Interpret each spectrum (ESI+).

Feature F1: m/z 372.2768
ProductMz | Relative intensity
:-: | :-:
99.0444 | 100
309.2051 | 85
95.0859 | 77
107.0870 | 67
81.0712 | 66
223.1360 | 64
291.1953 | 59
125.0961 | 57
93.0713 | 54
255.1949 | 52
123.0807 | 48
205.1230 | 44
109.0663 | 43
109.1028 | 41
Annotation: Fragments with one fitting formula: 125.0961 C8H13O+, 123.0807 C8H11O+, 99.0444 C5H7O2+, 95.0859 C7H11+. Formula: undetermined. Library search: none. Observed at 225 s.

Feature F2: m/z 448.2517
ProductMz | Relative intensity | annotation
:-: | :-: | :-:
227.1274 | 100 | C12H19O4+
413.2164 | 65 | C21H33O8+ loss of H2O + NH3
123.0805 | 59 | C8H11O+
245.1378 | 49 | C12H21O5+
189.1119 | 43 | C9H17O4+
125.0961 | 40 | C8H13O+
243.1223 | 34 | C12H19O5+
97.1015 | 22 | C7H13+
414.2191 | 22 | 
187.0964 | 21 | C9H15O4+
95.0869 | 19 | 
151.0772 | 18 | 
107.0870 | 17 | 
135.0803 | 17 | C9H11O+
Annotation: Best ion formula, uncertain: C21H38NO9+. Observed at 226 s.

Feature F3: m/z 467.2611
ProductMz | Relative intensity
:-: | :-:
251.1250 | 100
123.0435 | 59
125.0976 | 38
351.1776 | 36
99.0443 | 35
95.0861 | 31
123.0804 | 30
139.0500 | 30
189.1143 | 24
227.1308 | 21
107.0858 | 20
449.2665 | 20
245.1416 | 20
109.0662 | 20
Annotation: Best ion formula, uncertain: C23H40NaO8+. This spectrum alone may not be enough to confirm it. Observed at 227 s.

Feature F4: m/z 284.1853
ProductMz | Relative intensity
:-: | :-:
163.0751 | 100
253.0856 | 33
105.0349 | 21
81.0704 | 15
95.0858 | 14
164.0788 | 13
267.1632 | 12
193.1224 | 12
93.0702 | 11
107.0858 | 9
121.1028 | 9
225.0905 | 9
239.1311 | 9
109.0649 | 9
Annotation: Best ion formula, uncertain: C15H26NO4+. Much of the strong signal is not assigned to this ion. Observed at 228 s.

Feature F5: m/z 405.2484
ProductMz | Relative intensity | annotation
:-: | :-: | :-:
125.0961 | 100 | C8H13O+
189.1118 | 88 | C9H17O4+
217.1431 | 78 | C11H21O4+ loss of C9H16O4
97.1015 | 75 | C7H13+
245.1379 | 72 | C12H21O5+ loss of C8H16O3
387.2371 | 51 | C20H35O7+ loss of H2O
227.1273 | 39 | C12H19O4+ loss of C8H18O4
107.0857 | 25 | C8H11+
369.2264 | 21 | C20H33O6+ loss of 2 H2O
171.1013 | 20 | C9H15O3+
83.0860 | 20 | C6H11+
388.2404 | 14 | 
143.1065 | 14 | C8H15O2+
79.0547 | 13 | C6H7+
Annotation: Best ion formula, uncertain: C20H37O8+. Observed at 228 s.

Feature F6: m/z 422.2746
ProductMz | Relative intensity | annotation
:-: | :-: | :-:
217.1431 | 100 | C11H21O4+
245.1379 | 90 | C12H21O5+ loss of C8H19NO3
189.1119 | 88 | C9H17O4+
125.0961 | 86 | C8H13O+
387.2372 | 85 | C20H35O7+ loss of H2O + NH3
97.1015 | 52 | C7H13+
227.1273 | 40 | C12H19O4+ loss of C8H21NO4
388.2405 | 25 | 
369.2266 | 23 | C20H33O6+ loss of 2 H2O + NH3
107.0857 | 19 | C8H11+
83.0860 | 16 | C6H11+
218.1464 | 16 | 
246.1413 | 14 | 
171.1013 | 13 | C9H15O3+
Annotation: Best ion formula, uncertain: C20H40NO8+. Observed at 229 s.

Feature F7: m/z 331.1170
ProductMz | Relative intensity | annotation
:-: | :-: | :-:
331.1170 | 100 | C18H19O6+ (precursor)
167.0701 | 49 | C9H11O3+ loss of C9H8O3
137.0595 | 47 | C8H9O2+ loss of C10H10O4
149.0595 | 15 | C9H9O2+ loss of C9H10O4
288.0988 | 14 | C16H16O5+•
211.0782 | 13 | 
95.0858 | 10 | C7H11+
81.0712 | 8 | 
183.0831 | 7 | 
173.1194 | 7 | 
271.0957 | 7 | C16H15O4+ loss of C2H4O2
109.1026 | 7 | 
107.0871 | 7 | 
238.0622 | 6 | C15H10O3+•
Annotation: Likely formula C18H18O6 ([M+H]+, ion C18H19O6+). (p = 0.80). Observed at 229 s.

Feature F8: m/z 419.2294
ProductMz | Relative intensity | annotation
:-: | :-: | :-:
227.1273 | 100 | C12H19O4+ loss of C8H16O5
213.1118 | 93 | C11H17O4+
401.2166 | 79 | C20H33O8+ loss of H2O
125.0961 | 76 | C8H13O+
83.0860 | 67 | C6H11+
189.1118 | 64 | C9H17O4+
175.0964 | 52 | C8H15O4+
245.1377 | 49 | C12H21O5+ loss of C8H14O4
97.1015 | 42 | C7H13+
111.0806 | 38 | C7H11O+
231.1261 | 37 | 
383.2061 | 27 | C20H31O7+ loss of 2 H2O
107.0869 | 23 | 
95.0869 | 23 | 
Annotation: Best ion formula, uncertain: C20H35O9+. Observed at 230 s.

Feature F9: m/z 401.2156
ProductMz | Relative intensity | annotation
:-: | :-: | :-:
83.0860 | 100 | C6H11+
125.0961 | 95 | C8H13O+
401.2185 | 73 | C20H33O8+ (precursor)
189.1119 | 63 | C9H17O4+
97.1015 | 62 | C7H13+
111.0806 | 59 | C7H11O+
175.0963 | 56 | C8H15O4+
227.1277 | 45 | C12H19O4+ loss of C8H14O4
213.1116 | 35 | C11H17O4+ loss of C9H16O4
167.0725 | 34 | 
99.0443 | 31 | C5H7O2+
107.0869 | 27 | 
95.0869 | 25 | 
157.0856 | 23 | C8H13O3+
Annotation: Best ion formula, uncertain: C20H33O8+. This ion alone may not settle the call. (p = 0.74). Observed at 231 s.

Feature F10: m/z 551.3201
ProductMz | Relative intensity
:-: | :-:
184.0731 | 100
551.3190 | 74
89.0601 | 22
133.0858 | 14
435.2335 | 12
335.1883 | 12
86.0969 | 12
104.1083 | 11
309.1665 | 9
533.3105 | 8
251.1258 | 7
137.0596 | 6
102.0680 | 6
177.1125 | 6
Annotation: Fragments with one fitting formula: 89.0601 C4H9O2+, 86.0969 C5H12N+. Formula: undetermined. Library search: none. Observed at 231 s.

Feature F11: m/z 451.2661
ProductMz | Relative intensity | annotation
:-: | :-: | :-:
451.2678 | 100 | C23H40NaO7+ (precursor)
177.0882 | 12 | C9H14NaO2+
433.2572 | 10 | C23H38NaO6+ loss of H2O
207.0990 | 9 | C10H16NaO3+
309.1665 | 9 | C15H26NaO5+ loss of C8H14O2
419.2415 | 6 | C22H36NaO6+ loss of CH4O
235.0935 | 6 | C11H16NaO4+
283.1507 | 5 | C13H24NaO5+ loss of C10H16O2
125.0977 | 5 | 
335.1828 | 5 | C17H28NaO5+ loss of C6H12O2
251.1250 | 4 | C12H20NaO4+
93.0702 | 4 | C7H9+
107.0858 | 4 | C8H11+
99.0454 | 4 | 
Annotation: Best ion formula, uncertain: C23H40NaO7+. This spectrum alone may not be enough to confirm it. (p = 0.66). Observed at 232 s.

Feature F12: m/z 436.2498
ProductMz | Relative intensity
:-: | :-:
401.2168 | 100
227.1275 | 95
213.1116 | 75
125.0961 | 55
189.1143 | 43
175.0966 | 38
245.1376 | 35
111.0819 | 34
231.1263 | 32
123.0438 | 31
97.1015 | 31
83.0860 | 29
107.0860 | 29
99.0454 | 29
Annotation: Fragments with one fitting formula: 125.0961 C8H13O+, 107.0860 C8H11+, 97.1015 C7H13+, 83.0860 C6H11+. Formula: undetermined. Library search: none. Observed at 232 s.

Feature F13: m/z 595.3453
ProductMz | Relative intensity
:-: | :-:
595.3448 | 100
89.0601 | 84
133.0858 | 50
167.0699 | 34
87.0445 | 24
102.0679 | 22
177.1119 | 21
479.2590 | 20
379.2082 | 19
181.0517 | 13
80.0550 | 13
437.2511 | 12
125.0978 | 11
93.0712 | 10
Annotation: Fragments with one fitting formula: 133.0858 C6H13O3+, 89.0601 C4H9O2+, 87.0445 C4H7O2+. Formula: undetermined. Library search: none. Observed at 232 s.

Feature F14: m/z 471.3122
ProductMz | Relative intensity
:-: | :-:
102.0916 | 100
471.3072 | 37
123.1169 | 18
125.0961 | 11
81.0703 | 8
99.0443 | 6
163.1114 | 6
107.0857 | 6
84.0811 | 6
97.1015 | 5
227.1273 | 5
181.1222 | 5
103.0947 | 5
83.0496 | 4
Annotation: Fragments with one fitting formula: 125.0961 C8H13O+, 123.1169 C9H15+, 107.0857 C8H11+, 102.0916 C5H12NO+, 99.0443 C5H7O2+, 97.1015 C7H13+, 84.0811 C5H10N+, 81.0703 C6H9+. Formula: undetermined. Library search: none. Observed at 233 s.

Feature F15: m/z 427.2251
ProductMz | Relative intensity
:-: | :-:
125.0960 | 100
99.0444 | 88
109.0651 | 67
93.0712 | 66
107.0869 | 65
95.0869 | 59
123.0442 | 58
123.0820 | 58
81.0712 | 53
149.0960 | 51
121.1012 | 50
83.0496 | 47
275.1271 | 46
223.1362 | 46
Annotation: Fragments with one fitting formula: 149.0960 C10H13O+, 125.0960 C8H13O+, 123.0442 C7H7O2+, 121.1012 C9H13+, 109.0651 C7H9O+, 99.0444 C5H7O2+, 83.0496 C5H7O+. Formula: undetermined. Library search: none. Observed at 234 s.

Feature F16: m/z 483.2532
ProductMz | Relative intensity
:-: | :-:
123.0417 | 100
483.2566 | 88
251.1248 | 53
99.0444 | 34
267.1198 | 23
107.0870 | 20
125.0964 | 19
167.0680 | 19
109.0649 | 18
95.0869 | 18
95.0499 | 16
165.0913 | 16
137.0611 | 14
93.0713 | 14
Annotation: Fragments with one fitting formula: 125.0964 C8H13O+, 109.0649 C7H9O+, 99.0444 C5H7O2+, 95.0499 C6H7O+. Formula: undetermined. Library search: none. Observed at 235 s.

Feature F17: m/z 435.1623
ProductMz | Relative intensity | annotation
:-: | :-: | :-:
435.1628 | 100 | C20H28NaO9+ (precursor)
181.0494 | 6 | C9H9O4+
167.0702 | 5 | C9H11O3+
209.0794 | 5 | C9H14NaO4+
177.0545 | 4 | C10H9O3+
149.0615 | 4 | 
95.0859 | 4 | C7H11+
208.0729 | 4 | C11H12O4+•
125.0961 | 4 | C8H13O+
99.0443 | 4 | C5H7O2+
109.0650 | 3 | C7H9O+
153.0908 | 3 | C9H13O2+
293.1400 | 3 | C16H21O5+ loss of C4H7NaO4
93.0712 | 3 | 
Annotation: Best ion formula, uncertain: C20H28NaO9+. (p = 0.81). Observed at 236 s.

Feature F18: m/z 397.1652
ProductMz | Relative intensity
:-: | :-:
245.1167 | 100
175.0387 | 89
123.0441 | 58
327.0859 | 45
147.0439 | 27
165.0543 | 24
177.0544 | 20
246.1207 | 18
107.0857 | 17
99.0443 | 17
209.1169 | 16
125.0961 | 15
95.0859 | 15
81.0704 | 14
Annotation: Fragments with one fitting formula: 125.0961 C8H13O+, 123.0441 C7H7O2+, 107.0857 C8H11+, 99.0443 C5H7O2+, 95.0859 C7H11+, 81.0704 C6H9+. Ranked ion formulas (unconfirmed): C23H25O6+, score 0.48. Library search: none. Observed at 236 s.

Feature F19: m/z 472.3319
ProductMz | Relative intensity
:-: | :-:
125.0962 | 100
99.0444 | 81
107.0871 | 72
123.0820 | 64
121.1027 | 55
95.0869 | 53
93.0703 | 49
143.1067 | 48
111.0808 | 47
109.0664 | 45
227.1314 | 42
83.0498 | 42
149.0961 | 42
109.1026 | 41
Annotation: Fragments with one fitting formula: 149.0961 C10H13O+, 143.1067 C8H15O2+, 125.0962 C8H13O+, 111.0808 C7H11O+, 99.0444 C5H7O2+, 93.0703 C7H9+, 83.0498 C5H7O+. Formula: undetermined. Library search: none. Observed at 239 s.

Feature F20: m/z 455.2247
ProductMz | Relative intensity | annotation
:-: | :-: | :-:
455.2244 | 100 | C21H36NaO9+ (precursor)
211.0938 | 20 | C9H16NaO4+
267.1198 | 16 | C12H20NaO5+ loss of C9H16O4
125.0962 | 5 | C8H13O+
189.1120 | 5 | C9H17O4+
245.1378 | 4 | C12H21O5+
268.1232 | 3 | 
97.1015 | 2 | C7H13+
212.0974 | 2 | 
107.0859 | 1 | C8H11+
83.0860 | 1 | C6H11+
171.1012 | 1 | C9H15O3+
135.0804 | 1 | C9H11O+
246.1419 | 1 | 
Annotation: Best ion formula, uncertain: C21H36NaO9+. Observed at 239 s.

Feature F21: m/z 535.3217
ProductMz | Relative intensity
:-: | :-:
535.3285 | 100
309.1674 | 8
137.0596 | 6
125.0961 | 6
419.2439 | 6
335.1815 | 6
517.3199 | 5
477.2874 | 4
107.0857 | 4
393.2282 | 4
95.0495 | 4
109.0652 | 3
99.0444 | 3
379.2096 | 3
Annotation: Fragments with one fitting formula: 125.0961 C8H13O+, 109.0652 C7H9O+, 107.0857 C8H11+, 99.0444 C5H7O2+, 95.0495 C6H7O+. Ranked ion formulas (unconfirmed): C25H47N2O10+, score 0.25. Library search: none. Observed at 240 s.

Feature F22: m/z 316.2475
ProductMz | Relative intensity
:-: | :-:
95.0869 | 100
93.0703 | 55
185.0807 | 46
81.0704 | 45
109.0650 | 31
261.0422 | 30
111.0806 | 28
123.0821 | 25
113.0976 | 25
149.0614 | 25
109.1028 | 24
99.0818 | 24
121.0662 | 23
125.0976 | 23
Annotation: Ion formula C17H34NO4+; adduct and structure open. This scan alone may not settle the call. Observed at 240 s.

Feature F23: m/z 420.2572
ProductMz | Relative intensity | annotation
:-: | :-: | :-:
227.1274 | 100 | C12H19O4+ loss of C8H19NO4
385.2219 | 93 | C20H33O7+ loss of H2O + NH3
215.1276 | 77 | C11H19O4+
245.1380 | 75 | C12H21O5+ loss of C8H17NO3
95.0860 | 70 | C7H11+
125.0963 | 51 | C8H13O+
189.1121 | 49 | C9H17O4+
386.2257 | 26 | 
97.1017 | 24 | C7H13+
213.1115 | 23 | C11H17O4+
109.1014 | 23 | C8H13+
229.1431 | 21 | C12H21O4+ loss of C8H17NO4
107.0859 | 20 | C8H11+
83.0861 | 20 | C6H11+
Annotation: Best ion formula, uncertain: C20H38NO8+. Observed at 240 s.

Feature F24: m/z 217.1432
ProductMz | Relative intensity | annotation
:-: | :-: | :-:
125.0962 | 100 | C8H13O+ loss of C3H8O3
97.1015 | 78 | C7H13+ loss of C4H8O4
217.1429 | 43 | C11H21O4+ (precursor)
107.0858 | 35 | C8H11+ loss of C3H10O4
135.0804 | 27 | C9H11O+ loss of C2H10O3
153.0908 | 25 | C9H13O2+ loss of C2H8O2
83.0860 | 21 | C6H11+ loss of C5H10O4
171.1377 | 12 | C10H19O2+ loss of CH2O2
93.0703 | 10 | C7H9+ loss of C4H12O4
126.0994 | 10 | 
79.0548 | 8 | C6H7+ loss of C5H14O4
98.1048 | 7 | 
171.1014 | 7 | C9H15O3+ loss of C2H6O
189.1117 | 7 | C9H17O4+ loss of C2H4
Annotation: [M+H]+ of C11H20O4; best candidate, uncertain: azelaic acid monoethyl ester, CCOC(=O)CCCCCCCC(=O)O. (p = 0.55). Observed at 241 s.
Chance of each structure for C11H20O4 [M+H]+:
- 0.55 azelaic acid monoethyl ester, CCOC(=O)CCCCCCCC(=O)O
- 0.03 Undecanedioic acid, O=C(O)CCCCCCCCCC(=O)O
- 0.42 none of these

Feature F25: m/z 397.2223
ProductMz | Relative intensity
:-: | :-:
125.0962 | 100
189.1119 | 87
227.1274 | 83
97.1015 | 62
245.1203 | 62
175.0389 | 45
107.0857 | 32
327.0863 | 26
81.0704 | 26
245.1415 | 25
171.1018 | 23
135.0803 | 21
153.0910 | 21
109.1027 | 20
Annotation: Fragments with one fitting formula: 171.1018 C9H15O3+, 125.0962 C8H13O+, 107.0857 C8H11+, 97.1015 C7H13+, 81.0704 C6H9+. Ranked ion formulas (unconfirmed): C21H33O7+, score 0.44. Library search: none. Observed at 241 s.

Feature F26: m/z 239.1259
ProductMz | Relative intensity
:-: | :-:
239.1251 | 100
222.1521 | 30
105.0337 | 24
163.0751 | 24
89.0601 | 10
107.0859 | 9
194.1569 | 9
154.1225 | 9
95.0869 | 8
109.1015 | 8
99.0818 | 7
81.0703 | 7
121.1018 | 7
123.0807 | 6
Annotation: Ion formula C11H20NaO4+; adduct and structure open. This ion alone may not settle the call. Observed at 241 s.

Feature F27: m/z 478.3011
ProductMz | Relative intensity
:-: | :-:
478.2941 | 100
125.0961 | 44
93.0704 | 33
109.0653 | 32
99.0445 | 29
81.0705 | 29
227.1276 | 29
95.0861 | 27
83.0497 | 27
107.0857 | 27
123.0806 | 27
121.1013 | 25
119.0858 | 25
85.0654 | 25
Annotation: Fragments with one fitting formula: 125.0961 C8H13O+, 123.0806 C8H11O+, 121.1013 C9H13+, 119.0858 C9H11+, 109.0653 C7H9O+, 107.0857 C8H11+, 99.0445 C5H7O2+, 95.0861 C7H11+, 93.0704 C7H9+, 85.0654 C5H9O+, 83.0497 C5H7O+, 81.0705 C6H9+. Formula: undetermined. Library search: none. Observed at 241 s.

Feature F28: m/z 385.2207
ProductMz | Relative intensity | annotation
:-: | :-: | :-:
95.0859 | 100 | C7H11+
385.2211 | 52 | C20H33O7+ (precursor)
125.0961 | 49 | C8H13O+
97.1015 | 37 | C7H13+
189.1119 | 35 | C9H17O4+ loss of C11H16O3
83.0861 | 27 | C6H11+
107.0870 | 22 | 
227.1272 | 21 | C12H19O4+ loss of C8H14O3
99.0444 | 20 | C5H7O2+
109.1014 | 19 | C8H13+
81.0712 | 16 | 
111.0807 | 14 | C7H11O+
159.1036 | 12 | 
93.0703 | 11 | C7H9+
Annotation: Best ion formula, uncertain: C20H33O7+. This ion alone may not settle the call. (p = 0.72). Observed at 242 s.

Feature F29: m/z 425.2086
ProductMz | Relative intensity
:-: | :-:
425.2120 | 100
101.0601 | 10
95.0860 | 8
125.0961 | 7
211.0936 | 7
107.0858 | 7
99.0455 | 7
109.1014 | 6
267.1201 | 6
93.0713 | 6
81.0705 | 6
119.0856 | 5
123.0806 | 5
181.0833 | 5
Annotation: Fragments with one fitting formula: 125.0961 C8H13O+, 123.0806 C8H11O+, 119.0856 C9H11+, 109.1014 C8H13+, 107.0858 C8H11+, 101.0601 C5H9O2+, 95.0860 C7H11+, 81.0705 C6H9+. Formula: undetermined. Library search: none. Observed at 242 s.

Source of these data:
Source given for the study: environmental samples
Instrument: Q Exactive
Preparation in this study: Surfaces swabbed with prewashed 50% ethanol swabs; extracts analyzed by LC-MS/MS on a Q Exactive in data-dependent mode.
Setting: roommates apartment
Extract: 50% ethanol swab
Material: surface swab
Study: MS Human Habitat Group 4
Repository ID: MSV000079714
